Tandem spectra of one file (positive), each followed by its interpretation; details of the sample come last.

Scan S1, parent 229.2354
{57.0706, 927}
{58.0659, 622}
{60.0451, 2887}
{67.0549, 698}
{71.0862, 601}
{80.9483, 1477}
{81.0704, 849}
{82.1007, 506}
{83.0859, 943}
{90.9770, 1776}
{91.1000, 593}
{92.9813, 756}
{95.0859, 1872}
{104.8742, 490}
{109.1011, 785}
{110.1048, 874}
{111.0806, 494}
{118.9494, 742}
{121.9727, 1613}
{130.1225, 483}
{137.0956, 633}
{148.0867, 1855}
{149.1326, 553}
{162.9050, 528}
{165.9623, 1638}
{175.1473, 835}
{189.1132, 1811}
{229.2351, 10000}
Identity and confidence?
Ion formula probably C14H30NO+. What was isolated is the M+1 isotope of that ion. RT = 365 s

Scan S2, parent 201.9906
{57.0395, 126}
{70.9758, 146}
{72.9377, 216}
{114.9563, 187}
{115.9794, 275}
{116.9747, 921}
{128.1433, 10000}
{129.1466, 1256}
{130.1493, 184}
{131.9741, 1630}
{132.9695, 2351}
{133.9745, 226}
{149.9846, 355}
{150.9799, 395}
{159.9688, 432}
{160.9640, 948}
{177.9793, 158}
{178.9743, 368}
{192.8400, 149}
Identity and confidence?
Likely inorganic or metal-containing ion. RT = 364 s

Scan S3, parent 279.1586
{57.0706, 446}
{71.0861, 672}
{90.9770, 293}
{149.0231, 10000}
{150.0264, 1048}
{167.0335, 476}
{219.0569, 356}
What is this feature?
[M+H]+ of C16H22O4; best candidate, uncertain: MEHP, CCCCC(CC)COC(=O)c1ccccc1C(=O)O. Class: Benzene and substituted derivatives. RT = 445 s.
Structure candidates for C16H22O4 [M+H]+, most likely first: MEHP, CCCCC(CC)COC(=O)c1ccccc1C(=O)O (65%) | Octyl hydrogen phthalate, CCCCCCCCOC(=O)c1ccccc1C(=O)O (4%) | none of these (31%)
Assigned peaks: 167.0335 = C8H7O4+ | 149.0231 = C8H5O3+ | 71.0861 = C5H11+ | 57.0706 = C4H9+

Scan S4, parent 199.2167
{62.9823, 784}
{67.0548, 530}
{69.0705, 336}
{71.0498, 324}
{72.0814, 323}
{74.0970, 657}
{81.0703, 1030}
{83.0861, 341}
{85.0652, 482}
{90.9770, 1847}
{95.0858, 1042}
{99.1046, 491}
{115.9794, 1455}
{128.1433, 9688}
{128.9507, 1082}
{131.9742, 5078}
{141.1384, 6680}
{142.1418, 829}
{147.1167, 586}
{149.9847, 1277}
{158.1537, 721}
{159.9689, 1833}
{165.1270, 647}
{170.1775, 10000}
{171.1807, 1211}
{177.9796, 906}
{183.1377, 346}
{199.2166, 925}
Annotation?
Ion formula probably C12H27N2+. RT = 383 s.
Assigned peaks: 199.2166 = C12H27N2+ (precursor) | 141.1384 = C8H17N2+ loss of C4H10 | 128.1433 = C8H18N+ loss of C4H9N | 95.0858 = C7H11+ | 81.0703 = C6H9+ | 74.0970 = C4H12N+ | 67.0548 = C5H7+

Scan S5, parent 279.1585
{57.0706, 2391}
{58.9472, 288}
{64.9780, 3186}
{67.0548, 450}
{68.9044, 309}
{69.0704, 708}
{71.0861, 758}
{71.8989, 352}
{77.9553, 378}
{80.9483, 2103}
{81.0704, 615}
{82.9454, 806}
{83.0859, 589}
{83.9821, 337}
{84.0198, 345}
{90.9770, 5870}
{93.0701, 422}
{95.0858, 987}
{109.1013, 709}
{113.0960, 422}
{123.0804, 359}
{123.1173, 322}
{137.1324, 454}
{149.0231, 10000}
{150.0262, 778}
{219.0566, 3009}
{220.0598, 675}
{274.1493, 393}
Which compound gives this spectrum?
Ion C16H23O4+, likely [M+H]+ of C16H22O4; structure open. RT = 371 s

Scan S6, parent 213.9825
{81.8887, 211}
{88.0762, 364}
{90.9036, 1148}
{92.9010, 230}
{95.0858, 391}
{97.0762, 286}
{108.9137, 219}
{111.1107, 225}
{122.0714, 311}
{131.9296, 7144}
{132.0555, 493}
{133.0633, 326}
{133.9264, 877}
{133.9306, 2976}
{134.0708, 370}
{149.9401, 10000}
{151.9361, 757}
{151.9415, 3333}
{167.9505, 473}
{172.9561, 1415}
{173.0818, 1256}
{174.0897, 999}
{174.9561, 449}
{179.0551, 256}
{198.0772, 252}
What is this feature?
Likely inorganic or metal-containing ion. RT = 454 s

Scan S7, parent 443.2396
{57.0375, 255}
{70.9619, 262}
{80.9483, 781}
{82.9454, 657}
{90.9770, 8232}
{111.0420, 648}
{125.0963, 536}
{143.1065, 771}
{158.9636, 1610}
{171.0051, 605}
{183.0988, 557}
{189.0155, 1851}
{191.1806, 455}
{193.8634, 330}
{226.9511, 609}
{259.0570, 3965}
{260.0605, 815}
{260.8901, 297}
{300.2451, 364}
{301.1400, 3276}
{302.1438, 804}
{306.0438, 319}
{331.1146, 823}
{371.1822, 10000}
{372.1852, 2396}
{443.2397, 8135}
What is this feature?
Ion C24H36NaO6+, likely [M+Na]+ of C24H36O6; structure open. RT = 371 s

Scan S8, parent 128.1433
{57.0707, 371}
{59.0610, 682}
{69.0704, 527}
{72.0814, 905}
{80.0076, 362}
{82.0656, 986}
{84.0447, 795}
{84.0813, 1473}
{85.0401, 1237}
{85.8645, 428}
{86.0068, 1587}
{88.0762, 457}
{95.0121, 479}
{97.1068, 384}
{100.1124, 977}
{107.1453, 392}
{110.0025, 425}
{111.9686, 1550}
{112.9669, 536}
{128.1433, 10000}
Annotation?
Ion formula probably C8H18N+. This spectrum alone may not be enough to confirm it. RT = 373 s

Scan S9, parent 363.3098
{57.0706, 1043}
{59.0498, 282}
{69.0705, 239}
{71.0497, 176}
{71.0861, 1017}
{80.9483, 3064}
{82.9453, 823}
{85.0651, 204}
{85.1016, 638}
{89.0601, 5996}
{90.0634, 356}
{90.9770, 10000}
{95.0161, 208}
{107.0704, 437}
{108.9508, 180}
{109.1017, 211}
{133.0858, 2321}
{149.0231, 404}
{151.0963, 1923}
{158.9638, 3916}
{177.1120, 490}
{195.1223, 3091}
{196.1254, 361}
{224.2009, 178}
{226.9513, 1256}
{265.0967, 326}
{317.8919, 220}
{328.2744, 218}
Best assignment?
Ion C20H43O5+, likely [M+H]+ of C20H42O5; structure open. Much of the strong signal is not assigned to this ion. RT = 356 s

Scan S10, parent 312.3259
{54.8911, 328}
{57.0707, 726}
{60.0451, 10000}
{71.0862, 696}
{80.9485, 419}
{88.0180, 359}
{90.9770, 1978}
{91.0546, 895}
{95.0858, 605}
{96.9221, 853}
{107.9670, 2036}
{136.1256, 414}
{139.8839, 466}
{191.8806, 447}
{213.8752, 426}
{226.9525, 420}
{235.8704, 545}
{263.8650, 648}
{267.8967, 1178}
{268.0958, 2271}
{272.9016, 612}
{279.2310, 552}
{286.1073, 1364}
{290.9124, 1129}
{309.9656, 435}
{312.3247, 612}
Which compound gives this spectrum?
Ion formula probably C20H42NO+. RT = 428 s.
Assigned peaks: 312.3247 = C20H42NO+ (precursor) | 95.0858 = C7H11+ | 71.0862 = C5H11+ | 60.0451 = C2H6NO+ | 57.0707 = C4H9+

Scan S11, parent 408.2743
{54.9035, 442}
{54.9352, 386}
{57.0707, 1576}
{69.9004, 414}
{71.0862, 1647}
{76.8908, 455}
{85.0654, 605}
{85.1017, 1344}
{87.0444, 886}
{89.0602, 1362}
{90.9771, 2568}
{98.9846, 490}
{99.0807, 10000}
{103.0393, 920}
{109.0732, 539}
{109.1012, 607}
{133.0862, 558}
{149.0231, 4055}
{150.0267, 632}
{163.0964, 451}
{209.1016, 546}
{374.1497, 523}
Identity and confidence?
Ion formula probably C23H38NO5+. RT = 376 s.
Assigned peaks: 163.0964 = C7H15O4+ | 149.0231 = C8H5O3+ | 109.1012 = C8H13+ | 103.0393 = C4H7O3+ | 99.0807 = C6H11O+ | 87.0444 = C4H7O2+ | 85.1017 = C6H13+ | 85.0654 = C5H9O+ | 71.0862 = C5H11+ | 57.0707 = C4H9+

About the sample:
Acquired on: Q Exactive
Run type: blank
Title: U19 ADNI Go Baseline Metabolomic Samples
